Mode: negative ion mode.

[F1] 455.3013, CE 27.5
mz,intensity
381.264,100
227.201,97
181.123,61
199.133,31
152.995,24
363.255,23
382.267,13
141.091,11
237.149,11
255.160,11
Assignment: Tentative composition C25H43O7-.
Fragment ions: 181.123 C11H17O2-; 199.133 C11H19O3-; 227.201 C14H27O2-; 237.149 C14H21O3-; 255.160 C14H23O4-; 363.255 C22H35O4-; 381.264 C22H37O5-

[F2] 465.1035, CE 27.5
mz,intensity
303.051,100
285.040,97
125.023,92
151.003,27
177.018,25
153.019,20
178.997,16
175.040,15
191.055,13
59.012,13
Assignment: Precursor loses C6H10O5 to 303.051, C6H12O6 to 285.040.

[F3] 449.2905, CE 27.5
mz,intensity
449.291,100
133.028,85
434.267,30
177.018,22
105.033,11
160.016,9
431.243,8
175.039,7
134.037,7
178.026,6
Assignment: Ion C26H41O6-, likely [M-H]- of C26H42O6; structure open.

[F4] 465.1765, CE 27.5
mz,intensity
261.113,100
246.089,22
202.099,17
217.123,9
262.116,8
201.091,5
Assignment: Tentative composition C23H29O10-.
Fragment ions: 201.091 C13H13O2-; 202.099 C13H14O2-•; 217.123 C14H17O2-; 246.089 C14H14O4-•; 261.113 C15H17O4-

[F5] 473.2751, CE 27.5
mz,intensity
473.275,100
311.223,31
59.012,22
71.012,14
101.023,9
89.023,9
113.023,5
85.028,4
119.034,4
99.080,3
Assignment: Tentative composition C24H41O9-. This spectrum alone may not be enough to confirm it.

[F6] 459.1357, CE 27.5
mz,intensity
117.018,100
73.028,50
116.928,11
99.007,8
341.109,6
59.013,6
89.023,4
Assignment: Ranked ion formulas (unconfirmed): C17H23N4O11- (score 0.10, explains 84%).

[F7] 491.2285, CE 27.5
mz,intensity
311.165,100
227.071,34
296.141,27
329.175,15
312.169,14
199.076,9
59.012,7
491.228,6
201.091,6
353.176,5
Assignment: Precursor loses C6H10O5 to 329.175, C6H12O6 to 311.165.

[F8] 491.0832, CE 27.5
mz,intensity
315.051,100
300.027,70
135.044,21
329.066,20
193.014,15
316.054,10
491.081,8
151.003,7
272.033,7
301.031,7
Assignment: Likely COc1cc(-c2oc3cc(O)cc(O)c3c(=O)c2OC2OC(C(=O)O)C(O)C(O)C2O)ccc1O or a close isomer (C22H20O13, [M-H]-). Class: Flavonoids.
Structure candidates for C22H20O13 [M-H]-, most likely first: COc1cc(-c2oc3cc(O)cc(O)c3c(=O)c2OC2OC(C(=O)O)C(O)C(O)C2O)ccc1O, p=0.36; something else, p=0.64
Fragment ions: 193.014 C9H5O5-; 300.027 C15H8O7-•; 315.051 C16H11O7-; 329.066 C17H13O7-; 491.081 C22H19O13- precursor

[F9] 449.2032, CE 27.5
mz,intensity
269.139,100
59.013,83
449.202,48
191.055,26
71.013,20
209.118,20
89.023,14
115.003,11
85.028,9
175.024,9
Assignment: Precursor loses C6H12O6 to 269.139. Ranked ion formulas (unconfirmed): C21H29N4O7- (score 0.10, explains 94%).

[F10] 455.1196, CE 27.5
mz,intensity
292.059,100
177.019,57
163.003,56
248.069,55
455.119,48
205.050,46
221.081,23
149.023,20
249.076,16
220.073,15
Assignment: Tentative composition C20H23O12-.
Fragment ions: 177.019 C9H5O4-; 205.050 C11H9O4-; 220.073 C12H12O4-•; 221.081 C12H13O4-; 248.069 C13H12O5-•; 249.076 C13H13O5-; 292.059 C14H12O7-•; 455.119 C20H23O12- precursor

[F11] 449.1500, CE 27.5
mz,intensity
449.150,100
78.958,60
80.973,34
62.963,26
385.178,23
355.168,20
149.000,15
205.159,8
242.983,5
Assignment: Ion C19H31O8P2-, likely [M-H]- of C19H32O8P2; structure open.

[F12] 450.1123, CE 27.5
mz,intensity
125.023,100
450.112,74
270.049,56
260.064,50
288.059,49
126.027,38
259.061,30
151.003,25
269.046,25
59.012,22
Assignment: Precursor loses C6H10O5 to 288.059, C6H12O6 to 270.049.

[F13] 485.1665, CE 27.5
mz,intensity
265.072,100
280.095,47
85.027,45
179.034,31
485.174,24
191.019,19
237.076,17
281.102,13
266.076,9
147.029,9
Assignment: Tentative composition C22H29O12-.
Fragment ions: 147.029 C5H7O5-; 179.034 C9H7O4-; 191.019 C6H7O7-; 237.076 C12H13O5-; 265.072 C13H13O6-; 280.095 C14H16O6-•

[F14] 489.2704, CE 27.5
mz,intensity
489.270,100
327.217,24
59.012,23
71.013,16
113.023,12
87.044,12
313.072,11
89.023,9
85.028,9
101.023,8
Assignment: Precursor loses C6H10O5 to 327.217.

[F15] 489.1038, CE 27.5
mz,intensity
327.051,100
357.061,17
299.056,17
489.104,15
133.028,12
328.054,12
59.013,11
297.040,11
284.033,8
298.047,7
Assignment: [M-H]- of C23H22O12; a weak lead is CC(=O)OCC1OC(c2c(O)cc(O)c3c(=O)cc(-c4ccc(O)c(O)c4)oc23)C(O)C(O)C1O or something close to it. Class: Flavonoids.
Structure candidates for C23H22O12 [M-H]-, most likely first: CC(=O)OCC1OC(c2c(O)cc(O)c3c(=O)cc(-c4ccc(O)c(O)c4)oc23)C(O)C(O)C1O, p=0.15; something else, p=0.85
Fragment ions: 297.040 C16H9O6-; 299.056 C16H11O6-; 327.051 C17H11O7-; 357.061 C18H13O8-; 489.104 C23H21O12- precursor

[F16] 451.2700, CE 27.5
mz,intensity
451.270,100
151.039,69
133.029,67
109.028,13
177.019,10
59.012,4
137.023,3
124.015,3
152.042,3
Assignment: Tentative composition C25H39O7-.

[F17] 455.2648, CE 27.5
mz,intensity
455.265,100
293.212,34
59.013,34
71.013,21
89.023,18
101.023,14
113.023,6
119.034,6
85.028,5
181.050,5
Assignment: Precursor loses C6H10O5 to 293.212.

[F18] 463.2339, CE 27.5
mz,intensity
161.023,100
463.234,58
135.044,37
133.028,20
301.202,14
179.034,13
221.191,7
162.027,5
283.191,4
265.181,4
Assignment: Unknown.

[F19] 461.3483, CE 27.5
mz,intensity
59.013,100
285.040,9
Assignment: Ranked ion formulas (unconfirmed): C26H45N4O3- (score 0.10, explains 74%).

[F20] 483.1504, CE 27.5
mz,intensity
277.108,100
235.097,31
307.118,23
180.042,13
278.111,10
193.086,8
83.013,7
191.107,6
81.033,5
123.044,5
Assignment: Tentative composition C22H27O12-.
Fragment ions: 180.042 C9H8O4-•; 191.107 C12H15O2-; 235.097 C13H15O4-; 277.108 C15H17O5-; 307.118 C16H19O6-

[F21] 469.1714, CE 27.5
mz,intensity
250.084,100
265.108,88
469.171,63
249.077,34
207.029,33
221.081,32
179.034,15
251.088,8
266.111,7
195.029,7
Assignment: Tentative composition C22H29O11-.
Fragment ions: 207.029 C10H7O5-; 221.081 C12H13O4-; 249.077 C13H13O5-; 250.084 C13H14O5-•; 265.108 C14H17O5-; 469.171 C22H29O11- precursor

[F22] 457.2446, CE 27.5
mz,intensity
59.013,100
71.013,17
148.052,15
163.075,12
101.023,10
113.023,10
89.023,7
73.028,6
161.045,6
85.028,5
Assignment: Ranked ion formulas (unconfirmed): C24H33N4O5- (score 0.09, explains 92%).

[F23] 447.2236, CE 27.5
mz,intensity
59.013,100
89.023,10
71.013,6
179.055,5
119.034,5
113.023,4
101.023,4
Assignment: Tentative composition C21H35O10-. This spectrum alone may not be enough to confirm it.

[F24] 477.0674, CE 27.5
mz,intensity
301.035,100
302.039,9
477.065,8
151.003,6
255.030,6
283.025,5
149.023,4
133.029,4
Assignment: [M-H]- of C21H18O13; a weak lead is O=C(O)C1OC(Oc2cc(O)c3c(=O)cc(-c4ccc(O)c(O)c4)oc3c2O)C(O)C(O)C1O or something close to it. Class: Flavonoids.
Fragment ions: 301.035 C15H9O7-; 477.065 C21H17O13- precursor

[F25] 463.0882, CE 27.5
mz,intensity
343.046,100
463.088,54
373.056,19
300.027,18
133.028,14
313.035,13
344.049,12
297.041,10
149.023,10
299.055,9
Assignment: [M-H]- of C21H20O12; a weak lead is O=c1c(O)c(-c2ccc(O)c(O)c2)oc2c(C3OC(CO)C(O)C(O)C3O)c(O)cc(O)c12 or something close to it.
Fragment ions: 297.041 C16H9O6-; 300.027 C15H8O7-•; 313.035 C16H9O7-; 343.046 C17H11O8-; 373.056 C18H13O9-; 463.088 C21H19O12- precursor

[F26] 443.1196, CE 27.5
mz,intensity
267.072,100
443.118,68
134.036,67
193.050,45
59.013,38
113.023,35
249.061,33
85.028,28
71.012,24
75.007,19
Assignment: Ranked ion formulas (unconfirmed): C20H19N4O8- (score 0.10, explains 95%).

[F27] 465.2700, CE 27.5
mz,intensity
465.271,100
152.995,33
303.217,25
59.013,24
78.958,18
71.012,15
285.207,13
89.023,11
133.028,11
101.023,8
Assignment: Precursor loses C6H10O5 to 303.217, C6H12O6 to 285.207.

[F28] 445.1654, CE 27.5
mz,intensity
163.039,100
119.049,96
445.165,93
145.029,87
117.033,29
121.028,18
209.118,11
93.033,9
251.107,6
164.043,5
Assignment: No annotation.

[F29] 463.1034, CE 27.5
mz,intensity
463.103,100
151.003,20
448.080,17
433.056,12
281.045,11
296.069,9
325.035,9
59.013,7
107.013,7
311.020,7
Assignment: Tentative composition C25H19O9-.
Fragment ions: 281.045 C16H9O5-; 296.069 C17H12O5-•; 325.035 C17H9O7-; 433.056 C23H13O9-; 448.080 C24H16O9-•; 463.103 C25H19O9- precursor

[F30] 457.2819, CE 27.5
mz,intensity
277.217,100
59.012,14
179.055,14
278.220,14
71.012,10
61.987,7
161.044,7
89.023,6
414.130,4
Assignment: Ranked ion formulas (unconfirmed): C25H37N4O4- (score 0.12, explains 65%).

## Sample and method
Organism listed for the study: Cyperus rotundus
MS platform: Q Exactive
Project: Reference metabolome of Cyperus rotundus, several tissues, redundant spectra removed
